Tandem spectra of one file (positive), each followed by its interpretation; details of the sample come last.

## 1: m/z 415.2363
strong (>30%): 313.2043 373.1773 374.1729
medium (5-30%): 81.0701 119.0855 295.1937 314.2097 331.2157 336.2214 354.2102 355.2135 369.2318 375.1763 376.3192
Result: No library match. No formula scored well. Small ions: 119.0855 C9H11+, 81.0701 C6H9+. Retention 466 s.

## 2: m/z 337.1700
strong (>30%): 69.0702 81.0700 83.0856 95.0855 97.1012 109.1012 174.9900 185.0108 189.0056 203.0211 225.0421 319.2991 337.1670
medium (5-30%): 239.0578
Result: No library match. No formula scored well. Small ions: 109.1012 C8H13+, 97.1012 C7H13+, 95.0855 C7H11+, 83.0856 C6H11+, 81.0700 C6H9+, 69.0702 C5H9+. Retention 475 s.

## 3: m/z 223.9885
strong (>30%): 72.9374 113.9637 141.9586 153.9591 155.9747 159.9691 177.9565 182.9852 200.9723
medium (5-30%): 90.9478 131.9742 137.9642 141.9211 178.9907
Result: Reads as inorganic or metal-containing ion. Retention 464 s.

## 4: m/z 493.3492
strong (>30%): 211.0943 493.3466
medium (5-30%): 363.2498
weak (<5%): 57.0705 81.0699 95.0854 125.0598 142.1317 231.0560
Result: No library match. Ranked ion formulas (unconfirmed): C27H50NaO6+, score 0.20. Small ions: 125.0598 C7H9O2+, 95.0854 C7H11+, 81.0699 C6H9+, 57.0705 C4H9+. Retention 477 s.

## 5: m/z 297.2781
strong (>30%): 57.0704 [C4H9+] 69.0702 [C5H9+] 71.0858 [C5H11+] 81.0701 [C6H9+] 83.0857 [C6H11+] 95.0856 [C7H11+] 97.1013 [C7H13+] 107.0854 [C8H11+] 109.1012 [C8H13+] 121.1012 [C9H13+] 135.1168 [C10H15+] 149.1325 [C11H17+] 247.2420 [C18H31+ loss of CH6O2] 256.2633
Result: The ion is C19H37O2+. Likely class: Fatty Acyls. Retention 476 s.

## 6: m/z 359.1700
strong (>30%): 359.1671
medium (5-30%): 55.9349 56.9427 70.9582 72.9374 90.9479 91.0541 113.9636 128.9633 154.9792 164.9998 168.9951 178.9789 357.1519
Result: Probably not a sample metabolite as such: iron adduct ion, FeC17H35O2S+. A better scan would help confirm this. Retention 471 s.

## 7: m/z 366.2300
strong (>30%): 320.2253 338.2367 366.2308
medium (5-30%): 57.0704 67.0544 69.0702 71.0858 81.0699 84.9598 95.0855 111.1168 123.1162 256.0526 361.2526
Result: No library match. Ranked ion formulas (unconfirmed): C17H36NO5S+, score 0.27. Losses from the precursor: CH2O2 to 320.2253. Small ions: 123.1162 C9H15+, 111.1168 C8H15+, 95.0855 C7H11+, 81.0699 C6H9+, 71.0858 C5H11+, 69.0702 C5H9+, 67.0544 C5H7+, 57.0704 C4H9+. Retention 472 s.

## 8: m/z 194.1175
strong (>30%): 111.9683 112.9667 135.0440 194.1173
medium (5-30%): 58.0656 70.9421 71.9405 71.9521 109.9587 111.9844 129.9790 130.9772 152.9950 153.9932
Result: [M]+ of C11H16NO2; best candidate, uncertain: (4-carboxyphenyl)methyl-trimethylazanium, C[N+](C)(C)Cc1ccc(C(=O)O)cc1. Retention 473 s.

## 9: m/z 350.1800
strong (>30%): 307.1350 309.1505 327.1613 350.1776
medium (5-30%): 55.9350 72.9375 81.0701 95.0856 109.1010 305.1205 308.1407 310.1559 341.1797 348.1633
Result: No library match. No formula scored well. Small ions: 109.1010 C8H13+, 95.0856 C7H11+, 81.0701 C6H9+. Retention 464 s.

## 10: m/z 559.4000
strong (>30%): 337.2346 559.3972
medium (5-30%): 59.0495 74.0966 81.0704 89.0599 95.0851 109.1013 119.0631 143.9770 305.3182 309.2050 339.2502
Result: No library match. No formula scored well. Small ions: 109.1013 C8H13+, 95.0851 C7H11+, 89.0599 C4H9O2+, 81.0704 C6H9+, 74.0966 C4H12N+, 59.0495 C3H7O+. Retention 465 s.

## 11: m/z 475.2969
strong (>30%): 251.0466 [C12H12O4P+] 307.1089 [C16H20O4P+] 363.1719 [C20H28O4P+]
medium (5-30%): 57.0703 [C4H9+] 308.1127 364.1752 419.2344 [C24H36O4P+ loss of C4H8]
weak (<5%): 67.0545 252.0494
Result: Likely formula C28H43O4P ([M+H]+, ion C28H44O4P+). Likely class: Organic phosphoric acids and derivatives. Retention 474 s.
Ranked candidates for C28H43O4P [M+H]+: bis(2,4-ditert-butylphenyl) hydrogen phosphate, CC(C)(C)c1ccc(OP(=O)(O)Oc2ccc(C(C)(C)C)cc2C(C)(C)C)c(C(C)(C)C)c1: 30%; bis(2,6-ditert-butylphenyl) hydrogen phosphate, CC(C)(C)c1cccc(C(C)(C)C)c1OP(=O)(O)Oc1c(C(C)(C)C)cccc1C(C)(C)C: 7%; CC(C)(C)CC(C)(C)c1ccc(OP(=O)(O)Oc2ccc(C(C)(C)CC(C)(C)C)cc2)cc1: 4%; bis(3,5-ditert-butylphenyl) hydrogen phosphate, CC(C)(C)c1cc(OP(=O)(O)Oc2cc(C(C)(C)C)cc(C(C)(C)C)c2)cc(C(C)(C)C)c1: 3%; other: 56%

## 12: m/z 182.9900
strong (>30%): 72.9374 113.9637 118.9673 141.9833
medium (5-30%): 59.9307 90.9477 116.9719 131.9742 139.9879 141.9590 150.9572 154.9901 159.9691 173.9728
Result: Reads as inorganic or metal-containing ion. Retention 471 s.

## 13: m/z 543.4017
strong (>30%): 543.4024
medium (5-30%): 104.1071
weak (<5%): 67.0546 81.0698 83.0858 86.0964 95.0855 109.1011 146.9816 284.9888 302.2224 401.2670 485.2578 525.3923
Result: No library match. No formula scored well. Losses from the precursor: H2O to 525.3923. Small ions: 109.1011 C8H13+, 104.1071 C5H14NO+, 95.0855 C7H11+, 86.0964 C5H12N+, 83.0858 C6H11+, 81.0698 C6H9+, 67.0546 C5H7+. Retention 476 s.

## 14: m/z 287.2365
strong (>30%): 269.2262 [C20H29+ loss of H2O] 287.2365 [precursor]
medium (5-30%): 57.0704 [C4H9+] 105.0699 [C8H9+] 117.0697 [C9H9+] 119.0855 [C9H11+] 131.0855 [C10H11+] 133.1011 [C10H13+] 145.1010 [C11H13+] 157.1013 [C12H13+] 171.1168 [C13H15+] 185.1328 [C14H17+] 203.1796 [C15H23+ loss of C5H8O] 243.2105 [C18H27+ loss of C2H4O]
Result: Likely formula C20H32O2 ([M+H-H2O]+, ion C20H31O+). Retention 472 s.

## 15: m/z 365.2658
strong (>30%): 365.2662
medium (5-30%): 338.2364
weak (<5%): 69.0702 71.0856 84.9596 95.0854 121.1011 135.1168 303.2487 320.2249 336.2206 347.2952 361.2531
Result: The ion is C20H38NaO4+. This ion alone may not settle the call. Retention 466 s.

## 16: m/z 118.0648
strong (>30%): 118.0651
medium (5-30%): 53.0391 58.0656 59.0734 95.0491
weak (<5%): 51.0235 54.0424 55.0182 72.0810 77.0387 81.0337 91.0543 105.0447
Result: The ion is C8H8N+. Retention 466 s.

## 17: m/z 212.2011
strong (>30%): 69.0702 [C5H9+] 83.0857 [C6H11+] 97.1012 [C7H13+] 121.1013 121.9577 130.9582 148.9688 171.9849 177.1638 [C13H21+ loss of H2O + NH3] 195.1740 [C13H23O+ loss of NH3] 212.2008 [precursor]
medium (5-30%): 95.0856 [C7H11+] 130.9330 147.9451
Result: The ion is C13H26NO+. A better scan would help confirm this. Retention 469 s.

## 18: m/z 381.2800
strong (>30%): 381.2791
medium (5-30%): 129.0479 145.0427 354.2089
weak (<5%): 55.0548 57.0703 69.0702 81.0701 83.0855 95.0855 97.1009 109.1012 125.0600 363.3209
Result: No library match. No formula scored well. Small ions: 125.0600 C7H9O2+, 109.1012 C8H13+, 97.1009 C7H13+, 95.0855 C7H11+, 83.0855 C6H11+, 81.0701 C6H9+, 69.0702 C5H9+, 57.0703 C4H9+, 55.0548 C4H7+. Retention 473 s.

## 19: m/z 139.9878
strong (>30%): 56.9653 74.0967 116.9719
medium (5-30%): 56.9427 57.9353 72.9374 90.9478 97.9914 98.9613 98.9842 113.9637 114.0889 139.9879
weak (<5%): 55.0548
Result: Reads as inorganic or metal-containing ion. Retention 475 s.

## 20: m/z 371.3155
strong (>30%): 57.0703 [C4H9+] 67.0546 [C5H7+] 69.0702 [C5H9+] 71.0858 [C5H11+] 81.0700 [C6H9+] 83.0857 [C6H11+] 85.1012 [C6H13+] 95.0855 [C7H11+] 97.1012 [C7H13+] 109.1013 [C8H13+] 121.1013 [C9H13+] 135.1168 [C10H15+] 335.2939 [C22H39O2+ loss of 2 H2O] 371.3155 [precursor]
Result: [M+H]+ of C22H42O4; probably Docosanedioate, O=C(O)CCCCCCCCCCCCCCCCCCCCC(=O)O or a near isomer. Likely class: Fatty Acyls. Retention 474 s.
Ranked candidates for C22H42O4 [M+H]+: Docosanedioate, O=C(O)CCCCCCCCCCCCCCCCCCCCC(=O)O: 70%; other: 30%

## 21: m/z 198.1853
strong (>30%): 83.0856 [C6H11+] 97.1012 [C7H13+] 115.9641 163.1480 [C12H19+ loss of H2O + NH3] 198.1851 [precursor]
medium (5-30%): 55.0547 [C4H7+] 69.0702 [C5H9+] 81.0700 [C6H9+] 91.0542 [C7H7+] 100.0756 [C5H10NO+ loss of C7H14] 107.0854 [C8H11+ loss of C4H13NO] 133.9747 156.9907 181.1587 [C12H21O+ loss of NH3]
Result: The ion is C12H24NO+. Retention 466 s.

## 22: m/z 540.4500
strong (>30%): 71.0857 [C5H11+] 89.0598 133.0861
medium (5-30%): 57.0704 [C4H9+] 67.0753 83.0856 [C6H11+] 85.1014 [C6H13+] 86.0960 87.0441 [C4H7O2+] 109.1011 [C8H13+] 177.1121 421.3238
weak (<5%): 73.0651 [C4H9O+] 95.0848 [C7H11+]
Result: Tentatively CCCCCCCCCCCCCCOCCOCCOCCOCCOCCOCCOCCO or a related isomer (C28H58O8, [M+NH4]+). Likely class: Organooxygen compounds. Retention 474 s.
Ranked candidates for C28H58O8 [M+NH4]+: CCCCCCCCCCCCCCOCCOCCOCCOCCOCCOCCOCCO: 60%; other: 40%

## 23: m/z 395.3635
strong (>30%): 395.3632 [precursor]
medium (5-30%): 57.0703 [C4H9+] 67.0545 [C5H7+] 69.0703 [C5H9+] 71.0857 [C5H11+] 81.0700 [C6H9+] 83.0857 [C6H11+] 95.0855 [C7H11+] 97.1012 [C7H13+] 109.1016 [C8H13+] 123.1166 [C9H15+] 135.1167 [C10H15+] 336.3268 [C22H42NO+ loss of C2H5NO] 353.3526 [C22H45N2O+ loss of C2H2O]
Result: Ion formula probably C24H47N2O2+. Retention 477 s.

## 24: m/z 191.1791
strong (>30%): 93.0699 [C7H9+ loss of C7H14] 105.9630 107.0855 [C8H11+ loss of C6H12] 121.1011 [C9H13+ loss of C5H10] 135.1167 [C10H15+ loss of C4H8] 191.1792 [precursor]
medium (5-30%): 67.0545 [C5H7+] 79.0544 [C6H7+] 81.0700 [C6H9+] 95.0856 [C7H11+ loss of C7H12] 109.1012 [C8H13+ loss of C6H10] 149.1325 [C11H17+ loss of C3H6] 149.9527 167.9635
Result: The ion is C14H23+. Possibly formed in the source. Retention 468 s.

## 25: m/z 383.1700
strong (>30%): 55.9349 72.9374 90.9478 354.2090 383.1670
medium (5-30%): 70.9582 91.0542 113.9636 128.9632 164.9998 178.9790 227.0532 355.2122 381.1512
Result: Probably not a sample metabolite as such: iron adduct ion, FeC13H33N3O6+. A better scan would help confirm this. Retention 466 s.

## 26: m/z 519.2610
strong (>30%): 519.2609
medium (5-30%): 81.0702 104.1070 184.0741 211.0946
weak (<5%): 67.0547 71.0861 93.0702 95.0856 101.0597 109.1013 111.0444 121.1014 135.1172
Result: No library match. No formula scored well. Small ions: 135.1172 C10H15+, 121.1014 C9H13+, 111.0444 C6H7O2+, 109.1013 C8H13+, 104.1070 C5H14NO+, 101.0597 C5H9O2+, 95.0856 C7H11+, 93.0702 C7H9+, 81.0702 C6H9+, 71.0861 C5H11+, 67.0547 C5H7+. Retention 477 s.

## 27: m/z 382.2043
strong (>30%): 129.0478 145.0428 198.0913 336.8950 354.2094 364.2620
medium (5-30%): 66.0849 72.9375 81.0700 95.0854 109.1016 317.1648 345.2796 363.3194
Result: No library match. No formula scored well. Losses from the precursor: CO to 354.2094. Small ions: 109.1016 C8H13+, 95.0854 C7H11+, 81.0700 C6H9+. Retention 470 s.

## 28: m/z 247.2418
strong (>30%): 57.0704 [C4H9+] 81.0700 [C6H9+] 93.0700 [C7H9+] 95.0855 [C7H11+] 107.0855 [C8H11+] 109.1012 [C8H13+] 121.1011 [C9H13+] 131.0015 135.1167 [C10H15+] 149.0122 149.1325 [C11H17+ loss of C7H14] 247.2420 [precursor]
medium (5-30%): 124.0869 172.0280
Result: The ion is C18H31+. Retention 464 s.

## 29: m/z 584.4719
strong (>30%): 89.0598 [C4H9O2+] 133.0859 [C6H13O3+]
medium (5-30%): 57.0703 [C4H9+] 59.0497 [C3H7O+] 71.0860 [C5H11+] 85.1012 [C6H13+] 177.1124 [C8H17O4+]
weak (<5%): 73.0652 87.0440 [C4H7O2+] 97.1007 [C7H13+] 117.0909 322.8548 401.4620 567.4438
Result: Tentatively CCCCCCCCCCCCCCOCCOCCOCCOCCOCCOCCOCCOCCO or a related isomer (C30H62O9, [M+NH4]+). Likely class: Organooxygen compounds. Retention 472 s.
Ranked candidates for C30H62O9 [M+NH4]+: CCCCCCCCCCCCCCOCCOCCOCCOCCOCCOCCOCCOCCO: 60%; other: 40%

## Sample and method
Sample origin: Mus musculus
MS platform: Q Exactive
Run details: strain: C57BL/6N; treatment: control (no sleep deprivation); material: serum; method: C18 reverse phase, positive mode, Q Exactive; extract: methanol-water (4:1); health: healthy
Project: ONR Primary - plasma
